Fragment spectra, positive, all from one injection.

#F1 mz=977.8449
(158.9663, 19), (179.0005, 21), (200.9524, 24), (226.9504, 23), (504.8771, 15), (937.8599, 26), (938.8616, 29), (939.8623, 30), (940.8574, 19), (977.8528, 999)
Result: Likely siloxane background ion. This scan alone may not settle the call. Confidence 0.92. tR 15.1 min.

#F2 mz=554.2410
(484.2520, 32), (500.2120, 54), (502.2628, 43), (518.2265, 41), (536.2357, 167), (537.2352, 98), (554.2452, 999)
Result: Candidate ion formulas, none certain: C27H40NO9S+ (87% of fragment height). Mass differences fit H2O to 536.2357, 2 H2O to 518.2265, 3 H2O to 500.2120. tR 10.0 min.

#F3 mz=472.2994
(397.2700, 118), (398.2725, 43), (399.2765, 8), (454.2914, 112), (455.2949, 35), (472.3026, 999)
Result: Tentatively glycodeoxycholic acid, CC(CCC(=O)NCC(=O)O)C1CCC2C3CCC4CC(O)CCC4(C)C3CC(O)C12C (C26H43NO5, [M+Na]+). Confidence 0.68. tR 10.7 min.
Ranked candidates for C26H43NO5 [M+Na]+: 68% glycodeoxycholic acid, CC(CCC(=O)NCC(=O)O)C1CCC2C3CCC4CC(O)CCC4(C)C3CC(O)C12C | 4% Glycoursodeoxycholic acid, CC(CCC(=O)NCC(=O)O)C1CCC2C3C(O)CC4CC(O)CCC4(C)C3CCC12C | 4% Glycohyodeoxycholic acid, CC(CCC(=O)NCC(=O)O)C1CCC2C3CC(O)C4CC(O)CCC4(C)C3CCC12C | 24% something else
Fragment ions: 472.3026 C26H43NNaO5+ (precursor) | 454.2914 C26H41NNaO4+ loss of H2O | 397.2700 C24H38NaO3+ loss of C2H5NO2

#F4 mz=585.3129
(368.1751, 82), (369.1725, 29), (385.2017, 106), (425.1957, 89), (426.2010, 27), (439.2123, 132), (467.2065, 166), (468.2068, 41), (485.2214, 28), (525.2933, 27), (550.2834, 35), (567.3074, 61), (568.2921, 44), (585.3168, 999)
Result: Mass differences fit NH3 to 568.2921, H2O to 567.3074, H2O + NH3 to 550.2834, C2H4O2 to 525.2933. tR 2.2 min.

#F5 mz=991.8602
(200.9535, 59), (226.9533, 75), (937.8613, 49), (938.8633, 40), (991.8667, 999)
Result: Likely siloxane background ion. This scan alone may not settle the call. Confidence 0.93. tR 15.5 min.

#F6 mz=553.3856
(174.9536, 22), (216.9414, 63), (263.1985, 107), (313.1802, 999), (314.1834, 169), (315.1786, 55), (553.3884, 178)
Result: Ion C30H58NaO5S+, likely [M+Na]+ of C30H58O5S; structure open. Confidence 0.71. tR 14.2 min.
Ranked candidates for C30H58O5S [M+Na]+: 37% Didodecyl 3,3'-sulphinylbispropionate, CCCCCCCCCCCCOC(=O)CC[S+]([O-])CCC(=O)OCCCCCCCCCCCC | 63% something else
Fragment ions: 553.3884 C30H58NaO5S+ (precursor) | 313.1802 C15H30NaO3S+

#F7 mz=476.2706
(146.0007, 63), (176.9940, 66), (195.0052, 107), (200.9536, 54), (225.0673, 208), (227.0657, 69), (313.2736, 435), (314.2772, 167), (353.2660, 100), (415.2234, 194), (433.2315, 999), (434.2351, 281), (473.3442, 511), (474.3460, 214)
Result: Tentatively the lipid LPE 16:0 (C21H44NO7P, [M+Na]+). Confidence 0.64. tR 12.1 min.
Fragment ions: 433.2315 C19H39NaO7P+ loss of C2H5N | 415.2234 C19H37NaO6P+ loss of C2H7NO | 353.2660 C19H38NaO4+ | 313.2736 C19H37O3+ | 146.0007 C4H5NO3P+

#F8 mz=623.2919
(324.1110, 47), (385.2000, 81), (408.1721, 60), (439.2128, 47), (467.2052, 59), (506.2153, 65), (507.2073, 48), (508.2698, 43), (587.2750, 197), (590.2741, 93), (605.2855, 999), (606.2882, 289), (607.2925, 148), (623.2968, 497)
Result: Mass differences fit H2O to 605.2855, 2 H2O to 587.2750. tR 3.8 min.

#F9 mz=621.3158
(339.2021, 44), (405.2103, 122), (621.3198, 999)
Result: Ion C27H46N6NaO9+, likely [M+Na]+ of C27H46N6O9; structure open. This scan alone may not settle the call. Confidence 0.75. tR 5.6 min.
Ranked candidates for C27H46N6O9 [M+Na]+: 13% O=C1C=CC(=O)N(O)CCCCCNC(=O)CCC(=O)N(O)CCCCCNC(=O)CCC(=O)N(O)CCCCCN1 (in silico) | 87% something else

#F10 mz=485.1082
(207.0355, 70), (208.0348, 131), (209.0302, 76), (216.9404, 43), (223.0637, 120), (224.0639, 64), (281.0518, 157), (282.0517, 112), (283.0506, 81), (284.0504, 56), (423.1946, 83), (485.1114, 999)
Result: Likely siloxane background ion. Confidence 0.95. tR 11.7 min.

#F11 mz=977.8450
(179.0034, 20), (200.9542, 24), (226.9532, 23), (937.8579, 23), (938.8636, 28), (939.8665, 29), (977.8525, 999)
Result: Likely siloxane background ion. This scan alone may not settle the call. Confidence 0.91. tR 15.5 min.

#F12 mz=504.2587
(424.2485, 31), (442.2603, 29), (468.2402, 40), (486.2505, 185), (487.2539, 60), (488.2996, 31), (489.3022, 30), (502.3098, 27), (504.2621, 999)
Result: Candidate ion formulas, none certain: C27H38NO8+ (70% of fragment height). Top candidate: [M+H]+ of C27H37NO8. Assuming C27H38NO8+: assigned ions: 486.2505 C27H36NO7+, 468.2402 C27H34NO6+, 442.2603 C26H36NO5+, 424.2485 C26H34NO4+. Mass differences fit H2O to 486.2505, 2 H2O to 468.2402. tR 9.9 min.

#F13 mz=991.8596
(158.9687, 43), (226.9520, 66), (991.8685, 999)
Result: Likely siloxane background ion. This scan alone may not settle the call. Confidence 0.93. tR 14.5 min.

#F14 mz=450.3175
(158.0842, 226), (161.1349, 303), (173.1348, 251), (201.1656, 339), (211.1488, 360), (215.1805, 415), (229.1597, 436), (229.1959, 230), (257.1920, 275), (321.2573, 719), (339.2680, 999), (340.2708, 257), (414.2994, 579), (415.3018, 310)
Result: Likely Glycoursodeoxycholic acid, CC(CCC(=O)NCC(=O)O)C1CCC2C3C(O)CC4CC(O)CCC4(C)C3CCC12C (C26H43NO5, [M+H]+). Confidence 0.80. tR 10.7 min.
Ranked candidates for C26H43NO5 [M+H]+: 80% Glycoursodeoxycholic acid, CC(CCC(=O)NCC(=O)O)C1CCC2C3C(O)CC4CC(O)CCC4(C)C3CCC12C | 3% glycodeoxycholic acid, CC(CCC(=O)NCC(=O)O)C1CCC2C3CCC4CC(O)CCC4(C)C3CC(O)C12C | 17% something else
Fragment ions: 414.2994 C26H40NO3+ loss of 2 H2O | 339.2680 C24H35O+ | 321.2573 C24H33+ | 257.1920 C18H25O+ | 229.1959 C17H25+ | 229.1597 C16H21O+ | 215.1805 C16H23+ | 211.1488 C16H19+ | 201.1656 C15H21+ | 173.1348 C13H17+ | 161.1349 C12H17+

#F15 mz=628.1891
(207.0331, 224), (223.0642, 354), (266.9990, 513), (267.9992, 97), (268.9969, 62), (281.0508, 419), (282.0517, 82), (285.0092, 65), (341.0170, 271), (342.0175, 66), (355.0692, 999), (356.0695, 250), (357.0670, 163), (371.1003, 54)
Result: Not annotated. tR 12.6 min.

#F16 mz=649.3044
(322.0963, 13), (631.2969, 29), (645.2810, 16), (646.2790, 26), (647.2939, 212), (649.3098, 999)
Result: Candidate ion formulas, none certain: C30H49O15+ (88% of fragment height); C37H45O10+ (88% of fragment height). Top candidate: [M+H]+ of C30H48O15. Mass differences fit H2O to 631.2969. tR 3.8 min.

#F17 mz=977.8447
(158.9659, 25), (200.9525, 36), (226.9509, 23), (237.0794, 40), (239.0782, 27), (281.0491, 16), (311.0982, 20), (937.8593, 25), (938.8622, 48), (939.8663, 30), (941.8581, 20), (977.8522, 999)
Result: Likely siloxane background ion. This scan alone may not settle the call. Confidence 0.93. tR 14.1 min.

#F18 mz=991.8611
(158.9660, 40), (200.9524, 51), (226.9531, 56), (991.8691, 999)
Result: Likely siloxane background ion. This scan alone may not settle the call. Confidence 0.93. tR 14.6 min.

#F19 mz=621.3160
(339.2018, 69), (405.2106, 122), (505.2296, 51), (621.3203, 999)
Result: Ion C27H46N6NaO9+, likely [M+Na]+ of C27H46N6O9; structure open. This scan alone may not settle the call. Confidence 0.76. tR 5.7 min.
Ranked candidates for C27H46N6O9 [M+Na]+: 13% O=C1C=CC(=O)N(O)CCCCCNC(=O)CCC(=O)N(O)CCCCCNC(=O)CCC(=O)N(O)CCCCCN1 (in silico) | 87% something else

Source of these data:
Source: Streptomyces
Acquired on: Bruker maXis ESI Quadrupole TOF
Preparation in this study: Strains grown on YPM agar up to 14 days; agar cores extracted with MeOH, SPE (Evolute ABN), C18 UPLC with water/MeOH 0.1% formic acid gradient, Bruker maXis Q-TOF positive ESI, m/z 150-1550.
Study design: Extracts of many Streptomyces strains, mostly insect-associated, were profiled by untargeted LC-MS metabolomics to compare chemical diversity. Each run is a different strain grown on agar, so the design is a strain survey without defined replicate groups.
Sample metadata: medium: YPM agar; material: agar culture extract; extract: methanol, solid phase extraction
